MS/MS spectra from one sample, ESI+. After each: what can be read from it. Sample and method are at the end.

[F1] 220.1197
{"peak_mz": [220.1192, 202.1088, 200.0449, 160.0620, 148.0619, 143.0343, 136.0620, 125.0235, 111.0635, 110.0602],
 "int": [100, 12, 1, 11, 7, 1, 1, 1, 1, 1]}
Tentatively Zeatin, CC(=CCNc1nc[nH]c2ncnc1-2)CO (C10H13N5O, [M+H]+). Eluted at 0.6 min.
Annotated peaks: 220.1192 C10H14N5O+ (precursor); 202.1088 C10H12N5+; 160.0620 C7H6N5+; 148.0619 C6H6N5+; 136.0620 C5H6N5+; 110.0602 C6H8NO+
Candidates for C10H13N5O [M+H]+, with the chance of each: Zeatin, CC(=CCNc1nc[nH]c2ncnc1-2)CO, p=69%; CC1(C)OC1CNc1ncnc2nc[nH]c12 (in silico), p=3%; something else, p=28%

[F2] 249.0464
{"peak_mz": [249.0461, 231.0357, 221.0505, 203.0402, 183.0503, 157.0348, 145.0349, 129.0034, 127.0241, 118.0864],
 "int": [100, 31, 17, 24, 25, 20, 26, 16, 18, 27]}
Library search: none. No formula scored well. Neutral losses: H2O to 231.0357, CO to 221.0505, CH2O2 to 203.0402. Eluted at 0.6 min.

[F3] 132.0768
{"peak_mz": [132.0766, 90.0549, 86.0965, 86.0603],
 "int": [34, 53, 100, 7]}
Composition C4H10N3O2+; not identified further. Some main peaks are unassigned, so the spectrum may be mixed. Eluted at 0.6 min.

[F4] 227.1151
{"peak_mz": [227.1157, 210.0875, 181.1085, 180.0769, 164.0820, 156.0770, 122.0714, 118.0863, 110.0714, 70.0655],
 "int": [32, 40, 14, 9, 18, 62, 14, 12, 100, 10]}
Tentatively Carnosine, NCCC(=O)NC(Cc1cnc[nH]1)C(=O)O or a related isomer (C9H14N4O3, [M+H]+). Eluted at 0.6 min.
Annotated peaks: 227.1157 C9H15N4O3+ (precursor); 210.0875 C9H12N3O3+; 181.1085 C8H13N4O+; 180.0769 C8H10N3O2+; 164.0820 C8H10N3O+; 156.0770 C6H10N3O2+; 122.0714 C6H8N3+; 118.0863 C5H12NO2+; 110.0714 C5H8N3+; 70.0655 C4H8N+
Candidates for C9H14N4O3 [M+H]+, with the chance of each: Carnosine, NCCC(=O)NC(Cc1cnc[nH]1)C(=O)O, p=27%; Alanylhistidine, CC(N)C(=O)NC(Cc1cnc[nH]1)C(=O)O, p=7%; something else, p=66%

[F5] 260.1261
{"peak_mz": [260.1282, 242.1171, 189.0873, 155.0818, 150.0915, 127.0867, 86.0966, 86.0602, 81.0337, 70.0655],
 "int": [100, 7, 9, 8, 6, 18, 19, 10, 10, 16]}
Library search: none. No formula scored well. Small ions: 155.0818 C7H11N2O2+, 150.0915 C9H12NO+, 127.0867 C6H11N2O+, 86.0966 C5H12N+, 86.0602 C4H8NO+, 81.0337 C5H5O+, 70.0655 C4H8N+. Eluted at 0.6 min.

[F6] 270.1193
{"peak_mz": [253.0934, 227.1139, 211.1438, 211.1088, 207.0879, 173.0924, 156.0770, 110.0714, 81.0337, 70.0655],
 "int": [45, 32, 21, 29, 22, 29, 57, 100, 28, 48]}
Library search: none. Ranked ion formulas (unconfirmed): C10H16N5O4+, score 0.38. Neutral losses: NH3 to 253.0934, HNCO to 227.1139. Small ions: 173.0924 C7H13N2O3+, 156.0770 C6H10N3O2+, 110.0714 C5H8N3+, 70.0655 C4H8N+. Eluted at 0.6 min.

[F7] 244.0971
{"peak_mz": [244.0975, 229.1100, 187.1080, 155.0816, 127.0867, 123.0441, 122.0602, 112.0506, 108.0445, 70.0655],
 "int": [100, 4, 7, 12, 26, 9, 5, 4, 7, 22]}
Best ion formula, uncertain: C14H14NO3+. This scan alone may not settle the call. Eluted at 0.7 min.

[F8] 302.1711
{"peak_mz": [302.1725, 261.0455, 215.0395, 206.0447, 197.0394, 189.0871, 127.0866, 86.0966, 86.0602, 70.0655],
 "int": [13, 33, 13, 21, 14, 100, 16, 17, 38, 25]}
Likely formula C13H23N3O5 ([M+H]+, ion C13H24N3O5+). This scan alone may not settle the call. Eluted at 0.7 min.
Annotated peaks: 302.1725 C13H24N3O5+ (precursor); 189.0871 C7H13N2O4+; 127.0866 C6H11N2O+; 86.0966 C5H12N+; 86.0602 C4H8NO+; 70.0655 C4H8N+

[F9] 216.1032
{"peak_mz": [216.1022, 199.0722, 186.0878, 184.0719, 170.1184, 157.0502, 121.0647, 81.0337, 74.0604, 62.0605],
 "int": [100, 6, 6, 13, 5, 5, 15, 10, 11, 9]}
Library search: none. No formula scored well. Small ions: 121.0647 C8H9O+, 81.0337 C5H5O+, 62.0605 C2H8NO+. Eluted at 0.7 min.

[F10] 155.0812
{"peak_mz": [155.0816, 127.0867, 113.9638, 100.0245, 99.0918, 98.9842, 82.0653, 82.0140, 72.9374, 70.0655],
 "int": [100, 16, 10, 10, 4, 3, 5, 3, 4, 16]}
Likely Cyclo-prolylglycine, O=C1NCC(=O)N2CCCC12 or a close isomer (C7H10N2O2, [M+H]+). Eluted at 0.7 min.
Annotated peaks: 155.0816 C7H11N2O2+ (precursor); 127.0867 C6H11N2O+; 99.0918 C5H11N2+; 82.0653 C5H8N+; 70.0655 C4H8N+
Candidates for C7H10N2O2 [M+H]+, with the chance of each: Cyclo-prolylglycine, O=C1NCC(=O)N2CCCC12, p=77%; 3-prop-2-enylpiperazine-2,5-dione, C=CCC1NC(=O)CNC1=O, p=10%; 3-propan-2-ylidenepiperazine-2,5-dione, CC(C)=C1NC(=O)CNC1=O, p=5%; something else, p=8%

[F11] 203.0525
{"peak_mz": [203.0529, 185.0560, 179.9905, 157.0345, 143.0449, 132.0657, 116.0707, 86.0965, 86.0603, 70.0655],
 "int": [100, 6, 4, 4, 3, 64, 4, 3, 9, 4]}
Best ion formula, uncertain: C6H12NaO6+. This ion alone may not settle the call. Eluted at 0.7 min.

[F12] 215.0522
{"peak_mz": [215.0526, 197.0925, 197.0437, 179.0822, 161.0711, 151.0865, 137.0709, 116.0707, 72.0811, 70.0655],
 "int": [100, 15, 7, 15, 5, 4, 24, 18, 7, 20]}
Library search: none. No formula scored well. Eluted at 0.7 min.

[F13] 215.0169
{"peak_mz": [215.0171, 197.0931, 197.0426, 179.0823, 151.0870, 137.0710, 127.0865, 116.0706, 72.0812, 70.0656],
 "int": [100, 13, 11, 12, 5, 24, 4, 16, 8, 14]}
Likely inorganic or metal-containing ion. This scan alone may not settle the call. Eluted at 0.7 min.

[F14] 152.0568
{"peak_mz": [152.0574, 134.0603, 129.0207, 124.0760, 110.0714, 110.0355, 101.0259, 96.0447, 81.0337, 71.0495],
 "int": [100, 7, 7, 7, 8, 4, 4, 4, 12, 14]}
Composition C5H6N5O+; not identified further. Eluted at 0.8 min.

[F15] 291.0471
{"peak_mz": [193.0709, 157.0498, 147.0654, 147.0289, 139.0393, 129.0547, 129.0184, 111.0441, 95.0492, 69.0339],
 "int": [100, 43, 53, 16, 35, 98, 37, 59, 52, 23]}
Likely formula C7H15O10P ([M+H]+, ion C7H16O10P+). Eluted at 0.8 min.
Annotated peaks: 193.0709 C7H13O6+; 157.0498 C7H9O4+; 147.0654 C6H11O4+; 147.0289 C5H7O5+; 139.0393 C7H7O3+; 129.0547 C6H9O3+; 129.0184 C5H5O4+; 111.0441 C6H7O2+; 95.0492 C6H7O+; 69.0339 C4H5O+
Candidates for C7H15O10P [M+H]+, with the chance of each: O=C(O)C(O)CC(O)C(O)C(O)COP(=O)(O)O (in silico), p=15%; something else, p=85%

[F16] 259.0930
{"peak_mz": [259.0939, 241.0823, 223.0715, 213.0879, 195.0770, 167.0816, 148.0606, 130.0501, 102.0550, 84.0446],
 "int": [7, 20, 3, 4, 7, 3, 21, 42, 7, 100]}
Tentatively Glu-glu, NC(CCC(=O)O)C(=O)NC(CCC(=O)O)C(=O)O or a related isomer (C10H16N2O7, [M+H-H2O]+). Eluted at 0.9 min.
Annotated peaks: 259.0939 C10H15N2O6+ (precursor); 241.0823 C10H13N2O5+; 213.0879 C9H13N2O4+; 195.0770 C9H11N2O3+; 148.0606 C5H10NO4+; 130.0501 C5H8NO3+; 102.0550 C4H8NO2+; 84.0446 C4H6NO+
Candidates, with the chance of each: Glu-glu, NC(CCC(=O)O)C(=O)NC(CCC(=O)O)C(=O)O as [M+H-H2O]+, p=54%; PyroGlu-Glu, O=C(O)CCC(NC(=O)C1CCC(=O)N1)C(=O)O as [M+H]+, p=17%; .gamma.-Glutamyl-L-glutamic Acid, NC(CCC(=O)NC(CCC(=O)O)C(=O)O)C(=O)O as [M+H-H2O]+, p=8%; something else, p=21%

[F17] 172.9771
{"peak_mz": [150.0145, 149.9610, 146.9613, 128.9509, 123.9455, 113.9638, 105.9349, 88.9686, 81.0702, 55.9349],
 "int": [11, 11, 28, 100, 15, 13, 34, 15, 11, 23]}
Likely inorganic or metal-containing ion. Eluted at 1.0 min.

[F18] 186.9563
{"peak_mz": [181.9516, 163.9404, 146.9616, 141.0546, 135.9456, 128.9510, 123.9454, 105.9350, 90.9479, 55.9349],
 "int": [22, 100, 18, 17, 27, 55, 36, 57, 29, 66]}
Likely inorganic or metal-containing ion. Eluted at 1.2 min.

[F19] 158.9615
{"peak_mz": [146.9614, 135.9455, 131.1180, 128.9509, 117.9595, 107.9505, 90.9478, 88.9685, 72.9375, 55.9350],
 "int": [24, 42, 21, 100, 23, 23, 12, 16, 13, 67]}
Likely inorganic or metal-containing ion. Eluted at 1.4 min.

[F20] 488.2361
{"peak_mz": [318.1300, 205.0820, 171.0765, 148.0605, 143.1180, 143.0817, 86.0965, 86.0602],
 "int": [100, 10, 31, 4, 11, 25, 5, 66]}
Tentatively CC(C)CC(NC(=O)CN)C(=O)N1CC(O)CC1C(=O)NCC(=O)NC(CCC(=O)O)C(=O)O or a related isomer (C20H33N5O9, [M+H]+). Eluted at 1.4 min.
Annotated peaks: 318.1300 C12H20N3O7+; 205.0820 C7H13N2O5+; 171.0765 C7H11N2O3+; 148.0605 C5H10NO4+; 143.1180 C7H15N2O+; 143.0817 C6H11N2O2+; 86.0965 C5H12N+; 86.0602 C4H8NO+
Candidates for C20H33N5O9 [M+H]+, with the chance of each: CC(C)CC(NC(=O)CN)C(=O)N1CC(O)CC1C(=O)NCC(=O)NC(CCC(=O)O)C(=O)O, p=38%; CCC(C)C(NC(=O)CN)C(=O)N1CC(O)CC1C(=O)NCC(=O)NC(CCC(=O)O)C(=O)O (in silico), p=4%; something else, p=58%

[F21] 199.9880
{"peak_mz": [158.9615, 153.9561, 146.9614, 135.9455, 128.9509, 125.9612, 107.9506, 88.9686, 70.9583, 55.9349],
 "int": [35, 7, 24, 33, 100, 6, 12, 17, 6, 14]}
Likely inorganic or metal-containing ion. Eluted at 1.5 min.

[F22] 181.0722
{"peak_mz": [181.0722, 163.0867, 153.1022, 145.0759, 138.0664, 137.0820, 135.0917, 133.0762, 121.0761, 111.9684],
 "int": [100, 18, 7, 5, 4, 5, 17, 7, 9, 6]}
Likely formula C7H8N4O2 ([M+H]+, ion C7H9N4O2+). Eluted at 1.5 min.

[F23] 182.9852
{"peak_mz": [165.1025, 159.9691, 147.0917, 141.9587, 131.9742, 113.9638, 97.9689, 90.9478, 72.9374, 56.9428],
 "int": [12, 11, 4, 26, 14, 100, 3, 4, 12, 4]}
Likely inorganic or metal-containing ion. Eluted at 1.6 min.

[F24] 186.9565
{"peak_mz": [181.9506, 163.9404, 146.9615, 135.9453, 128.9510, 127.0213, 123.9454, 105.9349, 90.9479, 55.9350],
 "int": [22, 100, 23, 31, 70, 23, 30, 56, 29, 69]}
Likely inorganic or metal-containing ion. Eluted at 1.6 min.

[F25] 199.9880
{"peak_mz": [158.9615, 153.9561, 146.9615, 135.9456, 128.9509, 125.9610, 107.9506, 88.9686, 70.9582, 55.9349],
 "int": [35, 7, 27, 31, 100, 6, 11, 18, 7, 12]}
Likely inorganic or metal-containing ion. Eluted at 1.9 min.

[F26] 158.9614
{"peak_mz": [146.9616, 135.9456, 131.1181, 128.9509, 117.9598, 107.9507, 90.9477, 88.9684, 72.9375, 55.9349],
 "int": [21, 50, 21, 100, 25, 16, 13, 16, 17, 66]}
Likely inorganic or metal-containing ion. Eluted at 1.9 min.

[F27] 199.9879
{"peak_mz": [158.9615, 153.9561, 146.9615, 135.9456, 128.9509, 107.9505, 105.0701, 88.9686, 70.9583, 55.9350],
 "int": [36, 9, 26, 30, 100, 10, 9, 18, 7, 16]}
Likely inorganic or metal-containing ion. Eluted at 2.2 min.

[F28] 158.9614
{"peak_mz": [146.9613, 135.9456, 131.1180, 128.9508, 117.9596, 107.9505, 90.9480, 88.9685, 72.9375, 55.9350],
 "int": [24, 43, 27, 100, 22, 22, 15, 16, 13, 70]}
Likely inorganic or metal-containing ion. Eluted at 2.3 min.

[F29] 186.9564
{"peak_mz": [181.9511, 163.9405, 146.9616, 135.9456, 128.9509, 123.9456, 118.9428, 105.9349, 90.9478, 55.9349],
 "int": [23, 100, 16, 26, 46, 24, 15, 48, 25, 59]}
Likely inorganic or metal-containing ion. Eluted at 2.5 min.

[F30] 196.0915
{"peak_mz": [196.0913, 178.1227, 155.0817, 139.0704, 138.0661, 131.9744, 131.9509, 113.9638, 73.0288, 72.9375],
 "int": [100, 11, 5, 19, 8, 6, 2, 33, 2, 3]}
Reads as iron adduct ion (FeC10H20+). Eluted at 2.9 min.

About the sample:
Source: Paenibacillus alvei
Instrument: Q Exactive
Time: 4 days
Material: spent coffee grounds
Treatment: inoculated with Paenibacillus
Method: C18 positive mode Q Exactive
Extract: methanol-water 1:1
Data set: Paenibacillus in spent coffee grounds
Keywords: Paenibacillus, Coffee, Food
